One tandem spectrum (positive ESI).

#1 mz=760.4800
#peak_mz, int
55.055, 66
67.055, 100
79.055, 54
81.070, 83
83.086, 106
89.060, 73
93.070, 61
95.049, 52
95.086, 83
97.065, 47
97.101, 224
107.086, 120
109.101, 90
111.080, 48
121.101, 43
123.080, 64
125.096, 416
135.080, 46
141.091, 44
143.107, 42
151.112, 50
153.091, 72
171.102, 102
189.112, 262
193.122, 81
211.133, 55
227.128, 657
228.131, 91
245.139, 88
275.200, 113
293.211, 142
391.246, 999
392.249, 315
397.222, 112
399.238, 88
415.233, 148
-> C39H70NO13+; most likely C39H66O13 as [M+NH4]+. No structure assigned. This scan alone may not settle the call. (p = 0.76). Retention 4.0 min.
Fragment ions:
415.233 C21H35O8+
399.238 C21H35O7+
397.222 C21H33O7+
391.246 C23H35O5+
293.211 C18H29O3+
275.200 C18H27O2+
245.139 C12H21O5+
227.128 C12H19O4+
211.133 C12H19O3+
193.122 C12H17O2+
189.112 C9H17O4+
171.102 C9H15O3+
153.091 C9H13O2+
151.112 C10H15O+
143.107 C8H15O2+
141.091 C8H13O2+
135.080 C9H11O+
111.080 C7H11O+
109.101 C8H13+
107.086 C8H11+
97.101 C7H13+
97.065 C6H9O+
95.086 C7H11+
95.049 C6H7O+
93.070 C7H9+
89.060 C4H9O2+
83.086 C6H11+
81.070 C6H9+
79.055 C6H7+
67.055 C5H7+
55.055 C4H7+

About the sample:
Organism or sample type: Homo sapiens
Mass spectrometer: Q Exactive
Extract: ethanol-water (9:1)
Time: day 5
Method: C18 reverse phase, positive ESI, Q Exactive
Material: arm skin swab
Keywords: SEED, untargeted metabolomics, fecal
